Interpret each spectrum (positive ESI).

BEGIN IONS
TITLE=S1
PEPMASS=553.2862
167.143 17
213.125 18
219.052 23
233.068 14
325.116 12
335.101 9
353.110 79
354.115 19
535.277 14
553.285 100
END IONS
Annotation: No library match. Formula candidates: C24H42N4NaO9+ 0.20. Low-mass fragments fit 167.143 C11H19O+. Retention time: 7.9 min.

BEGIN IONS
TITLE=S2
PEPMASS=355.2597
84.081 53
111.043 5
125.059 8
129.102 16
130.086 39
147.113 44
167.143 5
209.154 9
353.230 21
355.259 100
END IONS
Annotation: Likely formula C19H34N2O4 ([M+H]+, ion C19H35N2O4+). Confidence 0.86. Retention time: 7.9 min.
Fragment ions: 84.081 C5H10N+; 111.043 C6H7O2+; 125.059 C7H9O2+; 129.102 C6H13N2O+; 130.086 C6H12NO2+; 147.113 C6H15N2O2+; 167.143 C11H19O+ (C8H16N2O3 lost); 209.154 C13H21O2+ (C6H14N2O2 lost); 355.259 C19H35N2O4+ precursor

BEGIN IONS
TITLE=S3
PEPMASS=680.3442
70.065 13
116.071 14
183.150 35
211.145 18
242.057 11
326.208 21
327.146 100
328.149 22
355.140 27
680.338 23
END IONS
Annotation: Best ion formula, uncertain: C34H46N7O8+. Confidence 0.58. Retention time: 7.9 min.
Fragment ions: 70.065 C4H8N+; 116.071 C5H10NO2+; 183.150 C10H19N2O+; 211.145 C11H19N2O2+; 242.057 C12H8N3O3+; 326.208 C16H28N3O4+; 327.146 C17H19N4O3+; 680.338 C34H46N7O8+ precursor

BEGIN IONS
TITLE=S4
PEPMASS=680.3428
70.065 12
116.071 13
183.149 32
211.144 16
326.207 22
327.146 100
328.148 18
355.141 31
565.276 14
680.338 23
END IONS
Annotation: Best ion formula, uncertain: C34H46N7O8+. Confidence 0.58. Retention time: 7.9 min.
Fragment ions: 70.065 C4H8N+; 116.071 C5H10NO2+; 183.149 C10H19N2O+; 211.144 C11H19N2O2+; 326.207 C14H26N6O3+•; 327.146 C17H19N4O3+; 355.141 C18H19N4O4+; 680.338 C34H46N7O8+ precursor

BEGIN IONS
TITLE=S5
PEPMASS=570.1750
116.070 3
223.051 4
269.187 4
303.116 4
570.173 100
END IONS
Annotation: Likely Burkholdac B, CCC(C)C1NC(=O)C2CSSCCC=CC(CC(=O)NC(CCSC)C(=O)N2)OC(=O)CC1O or a close isomer (C23H37N3O6S3, [M+Na]+). This scan alone may not settle the call. Confidence 0.76. Retention time: 8.0 min.
Structure candidates for C23H37N3O6S3 [M+Na]+, most likely first: Burkholdac B, CCC(C)C1NC(=O)C2CSSCCC=CC(CC(=O)NC(CCSC)C(=O)N2)OC(=O)CC1O (0.21); CSCCC1NC(=O)CC2C=CCCSSCC(NC1=O)C(=O)NC(CC(C)C)C(O)CC(=O)O2 (0.08); something else (0.71)
Fragment ions: 116.070 C5H10NO2+; 269.187 C14H25N2O3+; 303.116 C16H19N2O2S+; 570.173 C23H37N3NaO6S3+ precursor

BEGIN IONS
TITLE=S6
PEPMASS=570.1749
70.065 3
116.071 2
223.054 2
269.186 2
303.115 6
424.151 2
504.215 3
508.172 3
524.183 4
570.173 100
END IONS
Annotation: Likely Burkholdac B, CCC(C)C1NC(=O)C2CSSCCC=CC(CC(=O)NC(CCSC)C(=O)N2)OC(=O)CC1O or a close isomer (C23H37N3O6S3, [M+Na]+). This scan alone may not settle the call. Confidence 0.76. Retention time: 8.0 min.
Structure candidates for C23H37N3O6S3 [M+Na]+, most likely first: Burkholdac B, CCC(C)C1NC(=O)C2CSSCCC=CC(CC(=O)NC(CCSC)C(=O)N2)OC(=O)CC1O (0.21); CSCCC1NC(=O)CC2C=CCCSSCC(NC1=O)C(=O)NC(CC(C)C)C(O)CC(=O)O2 (0.08); something else (0.71)
Fragment ions: 70.065 C4H8N+; 116.071 C5H10NO2+; 269.186 C14H25N2O3+; 424.151 C17H27N3NaO6S+ (C6H10S2 lost); 504.215 C23H35N3NaO6S+ (H2S2 lost); 570.173 C23H37N3NaO6S3+ precursor

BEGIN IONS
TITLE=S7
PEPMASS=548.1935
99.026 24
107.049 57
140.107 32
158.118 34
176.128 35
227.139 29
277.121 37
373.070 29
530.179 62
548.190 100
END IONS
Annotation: Likely formula C23H37N3O6S3 ([M+H]+, ion C23H38N3O6S3+). Confidence 0.98. Retention time: 8.1 min.
Fragment ions: 99.026 C5H7S+; 107.049 C7H7O+; 140.107 C8H14NO+; 158.118 C8H16NO2+; 176.128 C8H18NO3+; 227.139 C11H19N2O3+; 277.121 C17H15N3O+•; 548.190 C23H38N3O6S3+ precursor

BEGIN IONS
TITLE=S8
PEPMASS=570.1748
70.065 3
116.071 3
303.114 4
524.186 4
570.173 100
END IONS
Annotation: Likely Burkholdac B, CCC(C)C1NC(=O)C2CSSCCC=CC(CC(=O)NC(CCSC)C(=O)N2)OC(=O)CC1O or a close isomer (C23H37N3O6S3, [M+Na]+). This scan alone may not settle the call. Confidence 0.76. Retention time: 8.3 min.
Structure candidates for C23H37N3O6S3 [M+Na]+, most likely first: Burkholdac B, CCC(C)C1NC(=O)C2CSSCCC=CC(CC(=O)NC(CCSC)C(=O)N2)OC(=O)CC1O (0.21); CSCCC1NC(=O)CC2C=CCCSSCC(NC1=O)C(=O)NC(CC(C)C)C(O)CC(=O)O2 (0.08); something else (0.71)
Fragment ions: 70.065 C4H8N+; 116.071 C5H10NO2+; 524.186 C22H35N3NaO6S2+ (CH2S lost); 570.173 C23H37N3NaO6S3+ precursor

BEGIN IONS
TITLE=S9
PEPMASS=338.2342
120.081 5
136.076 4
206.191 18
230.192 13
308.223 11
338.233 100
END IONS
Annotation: Best ion formula, uncertain: C19H32NO4+. Confidence 0.61. Retention time: 8.4 min.
Fragment ions: 120.081 C8H10N+; 136.076 C8H10NO+; 206.191 C14H24N+ (C5H8O4 lost); 308.223 C18H30NO3+ (CH2O lost); 338.233 C19H32NO4+ precursor

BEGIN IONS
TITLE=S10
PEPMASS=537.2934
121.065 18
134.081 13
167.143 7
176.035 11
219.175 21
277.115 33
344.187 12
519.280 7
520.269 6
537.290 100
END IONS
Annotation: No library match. Formula candidates: C26H41N4O8+ 0.82. Top candidate: [M+H]+ of C26H40N4O8. Under C26H41N4O8+: peaks explained: 344.187 C20H26NO4+, 277.115 C9H17N4O6+, 219.175 C15H23O+, 176.035 C9H6NO3+, 167.143 C11H19O+, 134.081 C5H12NO3+, 121.065 C8H9O+. Retention time: 8.4 min.

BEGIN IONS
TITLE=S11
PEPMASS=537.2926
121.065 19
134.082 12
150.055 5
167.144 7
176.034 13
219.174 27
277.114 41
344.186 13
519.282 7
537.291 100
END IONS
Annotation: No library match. Formula candidates: C26H41N4O8+ 0.76. Top candidate: [M+H]+ of C26H40N4O8. Under C26H41N4O8+: peaks explained: 519.282 C26H39N4O7+, 344.186 C20H26NO4+, 277.114 C9H17N4O6+, 219.174 C15H23O+, 176.034 C9H6NO3+, 167.144 C11H19O+, 150.055 C8H8NO2+, 134.082 C5H12NO3+, 121.065 C8H9O+. Losses from the precursor: H2O to 519.282. Retention time: 8.5 min.

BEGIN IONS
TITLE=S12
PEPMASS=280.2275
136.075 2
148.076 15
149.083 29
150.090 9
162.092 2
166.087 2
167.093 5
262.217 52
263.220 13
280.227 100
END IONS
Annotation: Likely formula C17H29NO2 ([M+H]+, ion C17H30NO2+). Confidence 0.88. Retention time: 8.5 min.
Fragment ions: 148.076 C9H10NO+ (C8H20O lost); 149.083 C9H11NO+•; 166.087 C9H12NO2+ (C8H18 lost); 262.217 C17H28NO+ (H2O lost); 280.227 C17H30NO2+ precursor

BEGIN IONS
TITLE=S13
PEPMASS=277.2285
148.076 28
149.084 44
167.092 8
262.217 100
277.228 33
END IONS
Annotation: Best ion formula, uncertain: C17H29N2O+. This scan alone may not settle the call. Retention time: 8.5 min.

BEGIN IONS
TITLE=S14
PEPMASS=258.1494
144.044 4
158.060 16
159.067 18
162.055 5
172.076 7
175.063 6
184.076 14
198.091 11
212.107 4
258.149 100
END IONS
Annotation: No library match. Formula: undetermined. Losses from the precursor: C2H6O to 212.107. Low-mass fragments fit 172.076 C11H10NO+, 158.060 C10H8NO+, 144.044 C9H6NO+. Retention time: 8.5 min.

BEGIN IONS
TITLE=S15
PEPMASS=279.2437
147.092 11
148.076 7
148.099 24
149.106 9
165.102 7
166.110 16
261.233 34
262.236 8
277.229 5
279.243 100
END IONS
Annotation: Likely formula C17H30N2O ([M+H]+, ion C17H31N2O+). Confidence 0.74. Retention time: 8.7 min.
Fragment ions: 147.092 C9H11N2+ (C8H20O lost); 148.076 C9H10NO+ (C8H21N lost); 148.099 C9H12N2+•; 165.102 C9H13N2O+ (C8H18 lost); 166.110 C9H14N2O+•; 261.233 C17H29N2+ (H2O lost); 279.243 C17H31N2O+ precursor

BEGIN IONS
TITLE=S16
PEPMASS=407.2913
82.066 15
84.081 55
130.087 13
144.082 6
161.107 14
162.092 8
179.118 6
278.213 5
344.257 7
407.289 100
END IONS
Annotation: Likely formula C23H38N2O4 ([M+H]+, ion C23H39N2O4+). Confidence 0.72. Retention time: 8.8 min.
Fragment ions: 82.066 C5H8N+; 84.081 C5H10N+; 130.087 C6H12NO2+; 144.082 C10H10N+; 161.107 C10H13N2+; 162.092 C10H12NO+; 179.118 C10H15N2O+; 278.213 C17H28NO2+ (C6H11NO2 lost); 407.289 C23H39N2O4+ precursor

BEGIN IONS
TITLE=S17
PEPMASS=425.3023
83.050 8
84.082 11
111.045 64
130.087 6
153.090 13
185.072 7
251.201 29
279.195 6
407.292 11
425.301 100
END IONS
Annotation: Best ion formula, uncertain: C23H41N2O5+. Confidence 0.66. Retention time: 8.9 min.
Fragment ions: 83.050 C5H7O+; 111.045 C6H7O2+; 130.087 C6H12NO2+; 185.072 C11H9N2O+; 251.201 C16H27O2+ (C7H14N2O3 lost); 279.195 C17H27O3+ (C6H14N2O2 lost); 407.292 C23H39N2O4+ (H2O lost); 425.301 C23H41N2O5+ precursor

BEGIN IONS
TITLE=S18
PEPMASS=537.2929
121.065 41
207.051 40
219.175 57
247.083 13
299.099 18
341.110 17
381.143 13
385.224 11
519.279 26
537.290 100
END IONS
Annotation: Likely formula C26H40N4O8 ([M+H]+, ion C26H41N4O8+). Confidence 0.72. Retention time: 9.0 min.
Fragment ions: 121.065 C8H9O+; 219.175 C15H23O+; 247.083 C11H11N4O3+; 299.099 C11H15N4O6+; 341.110 C13H17N4O7+ (C13H24O lost); 381.143 C18H23NO8+•; 537.290 C26H41N4O8+ precursor

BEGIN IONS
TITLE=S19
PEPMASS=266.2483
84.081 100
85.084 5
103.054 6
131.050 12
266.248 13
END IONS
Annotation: Composition C17H32NO+; not identified further. This scan alone may not settle the call. Confidence 0.97. Retention time: 9.1 min.
Fragment ions: 84.081 C5H10N+ (C12H22O lost); 103.054 C8H7+ (C9H25NO lost); 266.248 C17H32NO+ precursor

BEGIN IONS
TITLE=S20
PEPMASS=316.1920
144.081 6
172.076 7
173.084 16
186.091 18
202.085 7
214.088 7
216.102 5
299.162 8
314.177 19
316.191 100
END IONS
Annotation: Likely formula C19H25NO3 ([M+H]+, ion C19H26NO3+). Class: Quinolines and derivatives. Confidence 0.97. Retention time: 9.2 min.
Fragment ions: 144.081 C10H10N+ (C9H16O3 lost); 172.076 C11H10NO+ (C8H16O2 lost); 173.084 C11H11NO+•; 186.091 C12H12NO+ (C7H14O2 lost); 216.102 C13H14NO2+ (C6H12O lost); 316.191 C19H26NO3+ precursor

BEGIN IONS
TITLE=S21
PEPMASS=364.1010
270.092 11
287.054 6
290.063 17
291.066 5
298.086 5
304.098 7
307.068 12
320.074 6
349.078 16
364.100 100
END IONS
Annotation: Likely formula C21H17NO3S ([M+H]+, ion C21H18NO3S+). Confidence 0.86. Retention time: 9.2 min.
Fragment ions: 270.092 C19H12NO+ (C2H6O2S lost); 287.054 C19H11OS+ (C2H7NO2 lost); 290.063 C18H12NOS+ (C3H6O2 lost); 298.086 C20H12NO2+ (CH6OS lost); 304.098 C19H14NO3+ (C2H4S lost); 307.068 C18H13NO2S+•; 320.074 C19H14NO2S+ (C2H4O lost); 349.078 C20H15NO3S+•; 364.100 C21H18NO3S+ precursor

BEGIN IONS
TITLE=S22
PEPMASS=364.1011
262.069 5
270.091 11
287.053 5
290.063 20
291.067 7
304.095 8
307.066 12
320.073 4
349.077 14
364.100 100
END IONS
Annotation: Best ion formula, uncertain: C21H18NO3S+. Retention time: 9.3 min.

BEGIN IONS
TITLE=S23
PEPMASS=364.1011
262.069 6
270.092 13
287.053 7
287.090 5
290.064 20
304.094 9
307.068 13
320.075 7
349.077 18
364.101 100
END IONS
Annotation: Best ion formula, uncertain: C21H18NO3S+. Confidence 0.63. Retention time: 9.3 min.
Fragment ions: 262.069 C17H12NS+ (C4H6O3 lost); 270.092 C19H12NO+ (C2H6O2S lost); 287.053 C19H11OS+ (C2H7NO2 lost); 287.090 C20H15S+ (CH3NO3 lost); 290.064 C18H12NOS+ (C3H6O2 lost); 320.075 C19H14NO2S+ (C2H4O lost); 349.077 C20H15NO3S+•; 364.101 C21H18NO3S+ precursor

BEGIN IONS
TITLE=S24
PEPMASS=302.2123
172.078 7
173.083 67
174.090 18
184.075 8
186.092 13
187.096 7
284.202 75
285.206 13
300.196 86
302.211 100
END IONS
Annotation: Likely formula C19H27NO2 ([M+H]+, ion C19H28NO2+). Class: Quinolines and derivatives. Confidence 0.99. Retention time: 9.3 min.
Structure candidates for C19H27NO2 [M+H]+, most likely first: CCCCCCCCCc1c(C)c(O)c2ccccc2[n+]1[O-] (0.26); Cc1c(CCCCCCCCCO)[nH]c2ccccc2c1=O (in silico) (0.04); something else (0.70)
Fragment ions: 173.083 C11H11NO+•; 186.092 C12H12NO+ (C7H16O lost); 284.202 C19H26NO+ (H2O lost); 302.211 C19H28NO2+ precursor

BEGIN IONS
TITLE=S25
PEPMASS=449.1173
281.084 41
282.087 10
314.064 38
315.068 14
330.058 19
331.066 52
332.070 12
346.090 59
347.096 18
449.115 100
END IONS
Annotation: Best ion formula, uncertain: C24H21N2O5S+. Confidence 0.70. Retention time: 9.3 min.
Fragment ions: 314.064 C20H12NOS+ (C4H9NO4 lost); 330.058 C20H12NO2S+ (C4H9NO3 lost); 331.066 C20H13NO2S+•; 346.090 C21H16NO2S+ (C3H5NO3 lost); 449.115 C24H21N2O5S+ precursor

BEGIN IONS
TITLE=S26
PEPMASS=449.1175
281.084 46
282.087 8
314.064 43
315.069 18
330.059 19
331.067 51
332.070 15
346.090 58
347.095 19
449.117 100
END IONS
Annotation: Best ion formula, uncertain: C24H21N2O5S+. Confidence 0.70. Retention time: 9.4 min.
Fragment ions: 314.064 C20H12NOS+ (C4H9NO4 lost); 330.059 C20H12NO2S+ (C4H9NO3 lost); 331.067 C20H13NO2S+•; 346.090 C21H16NO2S+ (C3H5NO3 lost); 449.117 C24H21N2O5S+ precursor

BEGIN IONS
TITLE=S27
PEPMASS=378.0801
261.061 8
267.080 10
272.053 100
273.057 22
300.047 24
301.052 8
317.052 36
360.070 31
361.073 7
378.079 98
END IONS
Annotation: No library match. Formula candidates: C13H20N3O6S2+ 0.21. Losses from the precursor: H2O to 360.070. Retention time: 9.4 min.

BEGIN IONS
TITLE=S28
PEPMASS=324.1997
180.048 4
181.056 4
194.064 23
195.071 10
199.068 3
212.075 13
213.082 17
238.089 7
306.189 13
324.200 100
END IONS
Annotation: Best ion formula, uncertain: C18H30NO2S+. Confidence 0.72. Retention time: 9.4 min.
Fragment ions: 180.048 C9H10NOS+ (C9H20O lost); 181.056 C9H11NOS+•; 194.064 C10H12NOS+ (C8H18O lost); 195.071 C10H13NOS+•; 212.075 C10H14NO2S+ (C8H16 lost); 213.082 C10H15NO2S+•; 238.089 C12H16NO2S+ (C6H14 lost); 306.189 C18H28NOS+ (H2O lost); 324.200 C18H30NO2S+ precursor

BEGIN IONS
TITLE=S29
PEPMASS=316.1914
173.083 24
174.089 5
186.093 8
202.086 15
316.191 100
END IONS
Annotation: Likely formula C19H25NO3 ([M+H]+, ion C19H26NO3+). Class: Quinolines and derivatives. This scan alone may not settle the call. Confidence 0.91. Retention time: 9.4 min.
Fragment ions: 173.083 C11H11NO+•; 202.086 C12H12NO2+ (C7H14O lost); 316.191 C19H26NO3+ precursor

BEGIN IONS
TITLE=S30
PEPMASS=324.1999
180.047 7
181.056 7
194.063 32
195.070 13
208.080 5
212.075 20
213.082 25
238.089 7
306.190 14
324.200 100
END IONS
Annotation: Best ion formula, uncertain: C18H30NO2S+. Confidence 0.72. Retention time: 9.4 min.
Fragment ions: 181.056 C9H11NOS+•; 194.063 C10H12NOS+ (C8H18O lost); 208.080 C11H14NOS+ (C7H16O lost); 212.075 C10H14NO2S+ (C8H16 lost); 213.082 C10H15NO2S+•; 238.089 C12H16NO2S+ (C6H14 lost); 306.190 C18H28NOS+ (H2O lost); 324.200 C18H30NO2S+ precursor

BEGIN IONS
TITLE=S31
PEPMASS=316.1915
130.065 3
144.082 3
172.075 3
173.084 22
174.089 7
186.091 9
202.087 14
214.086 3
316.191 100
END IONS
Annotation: Likely formula C19H25NO3 ([M+H]+, ion C19H26NO3+). Class: Quinolines and derivatives. Confidence 0.86. Retention time: 9.4 min.
Fragment ions: 130.065 C9H8N+ (C10H18O3 lost); 144.082 C10H10N+ (C9H16O3 lost); 173.084 C11H11NO+•; 186.091 C12H12NO+ (C7H14O2 lost); 202.087 C12H12NO2+ (C7H14O lost); 214.086 C13H12NO2+ (C6H14O lost); 316.191 C19H26NO3+ precursor

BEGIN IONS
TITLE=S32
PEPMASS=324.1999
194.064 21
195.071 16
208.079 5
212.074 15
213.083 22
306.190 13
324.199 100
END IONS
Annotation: Best ion formula, uncertain: C18H30NO2S+. Confidence 0.51. Retention time: 9.4 min.
Fragment ions: 194.064 C10H12NOS+ (C8H18O lost); 195.071 C10H13NOS+•; 208.079 C11H14NOS+ (C7H16O lost); 212.074 C10H14NO2S+ (C8H16 lost); 213.083 C10H15NO2S+•; 306.190 C18H28NOS+ (H2O lost); 324.199 C18H30NO2S+ precursor

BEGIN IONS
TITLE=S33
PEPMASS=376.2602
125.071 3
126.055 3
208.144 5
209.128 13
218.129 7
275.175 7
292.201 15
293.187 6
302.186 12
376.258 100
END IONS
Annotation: Composition C21H34N3O3+; not identified further. Retention time: 9.5 min.

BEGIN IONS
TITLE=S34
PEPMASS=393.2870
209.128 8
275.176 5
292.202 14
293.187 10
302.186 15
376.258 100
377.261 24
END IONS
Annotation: Composition C21H37N4O3+; not identified further. Retention time: 9.5 min.

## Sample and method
Sample origin: Burkholderia
MS platform: impact
Strain: Burkholderia multivorans CF-1
Time: 24 h
Medium: LB
Extract: solid-phase extraction
Data set: Burkholderia trimethoprim LB
Accession: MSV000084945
